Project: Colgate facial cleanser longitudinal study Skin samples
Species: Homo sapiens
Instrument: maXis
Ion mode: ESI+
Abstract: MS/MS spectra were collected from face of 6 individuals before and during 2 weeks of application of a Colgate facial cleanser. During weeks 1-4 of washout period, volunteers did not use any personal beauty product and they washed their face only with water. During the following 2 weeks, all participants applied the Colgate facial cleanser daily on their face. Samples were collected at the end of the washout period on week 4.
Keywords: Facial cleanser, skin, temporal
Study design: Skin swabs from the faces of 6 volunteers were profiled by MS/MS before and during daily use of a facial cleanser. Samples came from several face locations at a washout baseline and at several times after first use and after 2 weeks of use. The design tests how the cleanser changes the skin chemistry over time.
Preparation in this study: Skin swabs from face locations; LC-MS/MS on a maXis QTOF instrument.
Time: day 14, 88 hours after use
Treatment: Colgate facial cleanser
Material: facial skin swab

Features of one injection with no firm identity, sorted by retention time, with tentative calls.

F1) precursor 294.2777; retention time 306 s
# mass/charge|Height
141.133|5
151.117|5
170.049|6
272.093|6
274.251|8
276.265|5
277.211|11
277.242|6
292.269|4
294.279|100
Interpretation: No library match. Formula: undetermined.

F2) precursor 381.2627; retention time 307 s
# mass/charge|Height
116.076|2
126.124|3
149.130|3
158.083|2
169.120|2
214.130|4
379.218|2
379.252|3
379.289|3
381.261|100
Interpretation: Tentative composition C22H37O5+. A better scan would help confirm this.

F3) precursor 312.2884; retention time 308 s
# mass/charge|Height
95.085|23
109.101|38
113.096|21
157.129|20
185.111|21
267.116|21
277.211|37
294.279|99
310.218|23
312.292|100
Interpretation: Ion formula C19H38NO2+; adduct and structure open.

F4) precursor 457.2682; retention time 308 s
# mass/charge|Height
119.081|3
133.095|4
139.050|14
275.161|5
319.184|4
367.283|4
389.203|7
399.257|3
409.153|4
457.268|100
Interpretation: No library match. Formula: undetermined.

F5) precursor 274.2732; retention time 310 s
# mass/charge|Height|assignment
93.069|2|C7H9+ loss of C9H27NO2
175.118|2|
212.237|3|C14H30N+ loss of C2H6O2
226.181|3|
226.256|5|
227.252|2|
238.249|6|
256.262|39|C16H34NO+ loss of H2O
257.266|5|
274.274|100|C16H36NO2+ precursor
Interpretation: C16H36NO2+; most likely C16H35NO2 as [M+H]+. No structure assigned.

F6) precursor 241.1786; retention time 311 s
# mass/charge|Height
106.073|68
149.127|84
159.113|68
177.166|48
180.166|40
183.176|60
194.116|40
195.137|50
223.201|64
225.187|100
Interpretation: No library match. Formula: undetermined. Neutral losses: C2H6O to 195.137.

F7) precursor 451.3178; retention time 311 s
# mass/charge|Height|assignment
109.100|2|
177.063|3|
268.264|100|C17H34NO+ loss of C5H13NO4S
269.265|21|
280.269|2|
365.252|3|
365.281|3|
367.182|3|
449.199|4|
451.319|70|C22H47N2O5S+ precursor
Interpretation: Tentatively CCCCCCCCCCCCCC(=O)NCCC[N+](C)(C)CC(O)CS(=O)(=O)[O-] or a related isomer (C22H46N2O5S, [M+H]+).
Structure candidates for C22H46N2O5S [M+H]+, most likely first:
- CCCCCCCCCCCCCC(=O)NCCC[N+](C)(C)CC(O)CS(=O)(=O)[O-]: 64%
- none of these: 36%

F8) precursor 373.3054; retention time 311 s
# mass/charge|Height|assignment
212.210|2|
251.119|2|
254.248|100|C16H32NO+ loss of C4H9NO3
255.250|17|
268.265|44|C17H34NO+ loss of C3H7NO3
269.268|16|
270.286|3|
353.262|3|
371.336|2|
373.307|54|C20H41N2O4+ precursor
Interpretation: Tentatively CCCCCCCCCCCCCC(=O)NCCN(CCO)CC(=O)O or a related isomer (C20H40N2O4, [M+H]+). Class: Carboxylic acids and derivatives.
Structure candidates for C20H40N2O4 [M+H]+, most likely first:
- CCCCCCCCCCCCCC(=O)NCCN(CCO)CC(=O)O: 65%
- none of these: 35%

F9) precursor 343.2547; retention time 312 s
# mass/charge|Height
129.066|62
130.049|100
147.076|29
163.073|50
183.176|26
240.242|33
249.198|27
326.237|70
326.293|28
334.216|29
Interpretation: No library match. Formula: undetermined.

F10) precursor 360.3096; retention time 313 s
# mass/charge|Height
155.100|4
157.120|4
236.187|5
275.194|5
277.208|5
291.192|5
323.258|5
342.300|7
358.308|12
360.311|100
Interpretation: Tentative composition C20H42NO4+.

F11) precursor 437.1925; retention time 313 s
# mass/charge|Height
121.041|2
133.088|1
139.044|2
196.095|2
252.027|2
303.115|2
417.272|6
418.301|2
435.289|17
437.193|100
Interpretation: Tentative composition C24H30NaO6+. A better scan would help confirm this.

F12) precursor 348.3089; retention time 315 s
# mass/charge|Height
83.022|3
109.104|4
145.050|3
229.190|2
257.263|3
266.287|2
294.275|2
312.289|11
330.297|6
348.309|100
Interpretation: Tentative composition C19H42NO4+. This ion alone may not settle the call.

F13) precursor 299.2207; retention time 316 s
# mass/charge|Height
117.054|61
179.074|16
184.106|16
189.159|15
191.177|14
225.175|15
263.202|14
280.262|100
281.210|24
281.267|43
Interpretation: Tentative composition C17H31O4+. A better scan would help confirm this. Much of the strong signal is not assigned to this ion.

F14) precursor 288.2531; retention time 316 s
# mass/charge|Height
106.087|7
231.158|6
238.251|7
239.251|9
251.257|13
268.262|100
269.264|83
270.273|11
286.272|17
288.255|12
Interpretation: Tentative composition C16H34NO3+. Much of the strong signal is not assigned to this ion.

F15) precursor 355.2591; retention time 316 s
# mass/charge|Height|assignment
102.056|19|C4H8NO2+
129.065|78|C5H9N2O2+
130.051|100|C5H8NO3+
131.054|17|
147.076|38|C5H11N2O3+
209.194|44|
217.160|17|
226.213|30|
338.238|20|
355.257|68|C19H35N2O4+ precursor
Interpretation: C19H35N2O4+; most likely C19H34N2O4 as [M+H]+. No structure assigned.

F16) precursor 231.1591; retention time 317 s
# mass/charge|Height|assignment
97.103|13|
107.086|8|C8H11+ loss of C4H12O4
125.096|15|C8H13O+ loss of C4H10O3
139.076|10|
199.133|8|C11H19O3+ loss of CH4O
203.126|100|C10H19O4+ loss of C2H4
204.136|10|
217.144|48|C11H21O4+ loss of CH2
218.146|6|
231.158|21|C12H23O4+ precursor
Interpretation: [M+H]+ of C12H22O4; best candidate, uncertain: 9-O-ethyl 1-O-methyl nonanedioate, CCOC(=O)CCCCCCCC(=O)OC.
Structure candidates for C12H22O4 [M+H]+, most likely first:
- 9-O-ethyl 1-O-methyl nonanedioate, CCOC(=O)CCCCCCCC(=O)OC: 62%
- none of these: 38%

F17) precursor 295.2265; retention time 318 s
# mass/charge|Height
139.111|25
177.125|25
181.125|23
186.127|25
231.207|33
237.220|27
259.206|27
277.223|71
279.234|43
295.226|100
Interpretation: Tentative composition C18H31O3+. Much of the strong signal is not assigned to this ion.

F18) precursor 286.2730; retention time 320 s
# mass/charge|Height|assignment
93.070|7|C7H9+ loss of C10H27NO2
97.064|7|C6H9O+ loss of C11H27NO
97.102|5|C7H13+ loss of C10H23NO2
171.103|8|
197.190|7|C13H25O+ loss of C4H11NO
238.256|6|
240.229|5|
268.263|100|C17H34NO+ loss of H2O
269.260|6|
286.275|21|C17H36NO2+ precursor
Interpretation: C17H36NO2+; most likely C17H35NO2 as [M+H]+. No structure assigned. A better scan would help confirm this.

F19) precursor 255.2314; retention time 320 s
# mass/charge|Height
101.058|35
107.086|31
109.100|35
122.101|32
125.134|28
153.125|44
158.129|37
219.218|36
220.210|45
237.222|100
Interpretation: C16H31O2+; most likely C16H30O2 as [M+H]+. No structure assigned.

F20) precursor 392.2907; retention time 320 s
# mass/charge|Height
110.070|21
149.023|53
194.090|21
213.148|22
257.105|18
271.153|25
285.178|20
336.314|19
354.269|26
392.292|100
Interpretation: Ion formula C22H38N3O3+; adduct and structure open. A better scan would help confirm this.

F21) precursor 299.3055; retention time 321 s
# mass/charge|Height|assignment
97.060|5|
111.112|4|
125.130|5|
237.223|4|
257.249|9|
263.208|4|
268.264|77|C17H34NO+ loss of CH5N
269.268|20|
282.284|25|
299.306|100|C18H39N2O+ precursor
Interpretation: Tentatively N-[3-(methylamino)propyl]tetradecanamide, CCCCCCCCCCCCCC(=O)NCCCNC or a related isomer (C18H38N2O, [M+H]+). A better scan would help confirm this.
Structure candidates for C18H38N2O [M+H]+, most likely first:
- N-[3-(methylamino)propyl]tetradecanamide, CCCCCCCCCCCCCC(=O)NCCCNC: 60%
- none of these: 40%

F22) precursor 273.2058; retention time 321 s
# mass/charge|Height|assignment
83.084|11|
93.069|10|C7H9+ loss of C8H20O4
97.101|10|C7H13+ loss of C8H16O4
139.111|9|C9H15O+ loss of C6H14O3
163.146|50|C12H19+ loss of C3H10O4
181.159|100|C12H21O+ loss of C3H8O3
182.163|8|
199.170|12|C12H23O2+ loss of C3H6O2
230.219|9|
255.195|43|C15H27O3+ loss of H2O
Interpretation: A weak lead: MG 12:1, C15H28O4, [M+H]+.

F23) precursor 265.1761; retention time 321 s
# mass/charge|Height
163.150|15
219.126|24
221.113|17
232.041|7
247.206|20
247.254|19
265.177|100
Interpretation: Tentative composition C12H29N2S2+. A better scan would help confirm this.

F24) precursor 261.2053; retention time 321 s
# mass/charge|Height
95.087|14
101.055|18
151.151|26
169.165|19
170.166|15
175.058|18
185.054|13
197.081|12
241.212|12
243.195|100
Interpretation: A weak lead: MG 11:0, C14H28O4, [M+H]+.

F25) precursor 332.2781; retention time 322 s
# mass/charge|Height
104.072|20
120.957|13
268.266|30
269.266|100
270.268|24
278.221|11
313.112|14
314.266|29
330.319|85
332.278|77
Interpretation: Tentative composition C18H38NO4+. A better scan would help confirm this. Much of the strong signal is not assigned to this ion.

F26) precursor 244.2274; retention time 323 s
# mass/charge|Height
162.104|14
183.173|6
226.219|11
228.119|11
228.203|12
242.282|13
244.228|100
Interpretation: Tentative composition C14H30NO2+.

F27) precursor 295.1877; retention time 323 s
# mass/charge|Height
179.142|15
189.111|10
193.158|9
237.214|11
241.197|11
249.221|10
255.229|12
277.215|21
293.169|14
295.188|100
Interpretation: Ion formula C15H28NaO4+; adduct and structure open. This ion alone may not settle the call.

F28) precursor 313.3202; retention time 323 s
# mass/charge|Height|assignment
103.120|2|
117.051|1|
141.088|2|
149.058|4|
195.146|1|
267.225|3|
268.263|84|C17H34NO+ loss of C2H7N
269.264|13|
311.128|2|
313.320|100|C19H41N2O+ precursor
Interpretation: C19H41N2O+; most likely C19H40N2O as [M+H]+. No structure assigned. A better scan would help confirm this.
Structure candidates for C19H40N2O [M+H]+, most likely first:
- N-[3-(dimethylamino)propyl]tetradecanamide, CCCCCCCCCCCCCC(=O)NCCCN(C)C: 11%
- none of these: 89%

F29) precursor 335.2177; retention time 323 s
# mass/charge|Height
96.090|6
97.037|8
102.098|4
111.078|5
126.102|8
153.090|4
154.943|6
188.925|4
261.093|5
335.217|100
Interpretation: Tentative composition C18H32NaO4+. A better scan would help confirm this.

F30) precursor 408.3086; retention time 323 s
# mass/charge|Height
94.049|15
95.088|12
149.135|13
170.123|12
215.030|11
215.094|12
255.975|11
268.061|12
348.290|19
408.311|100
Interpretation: Tentative composition C24H42NO4+. A better scan would help confirm this.

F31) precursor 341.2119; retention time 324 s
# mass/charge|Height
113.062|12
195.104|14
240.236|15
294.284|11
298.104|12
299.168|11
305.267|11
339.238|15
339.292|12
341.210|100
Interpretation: Tentative composition C17H34NaO3S+. This ion alone may not settle the call.

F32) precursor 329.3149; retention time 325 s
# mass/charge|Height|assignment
211.204|3|
268.262|100|C17H34NO+ loss of C2H7NO
269.267|16|
270.268|1|
295.222|1|
329.315|73|C19H41N2O2+ precursor
Interpretation: Likely N,N-dimethyl-3-(tetradecanoylamino)propan-1-amine oxide, CCCCCCCCCCCCCC(=O)NCCC[N+](C)(C)[O-] or a close isomer (C19H40N2O2, [M+H]+).
Structure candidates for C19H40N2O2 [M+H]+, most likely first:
- N,N-dimethyl-3-(tetradecanoylamino)propan-1-amine oxide, CCCCCCCCCCCCCC(=O)NCCC[N+](C)(C)[O-]: 74%
- none of these: 26%

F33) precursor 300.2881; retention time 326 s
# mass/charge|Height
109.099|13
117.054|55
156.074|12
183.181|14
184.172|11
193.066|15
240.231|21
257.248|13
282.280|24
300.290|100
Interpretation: C18H38NO2+; most likely C18H37NO2 as [M+H]+. No structure assigned.

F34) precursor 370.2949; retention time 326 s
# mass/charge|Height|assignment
132.069|10|
191.106|10|C12H15O2+ loss of C9H25NO2
209.118|10|
241.139|9|
255.154|9|
266.188|10|
268.261|75|C17H34NO+ loss of C4H6O3
269.265|13|
280.262|8|C18H34NO+ loss of C3H6O3
370.294|100|C21H40NO4+ precursor
Interpretation: Tentative composition C21H40NO4+.
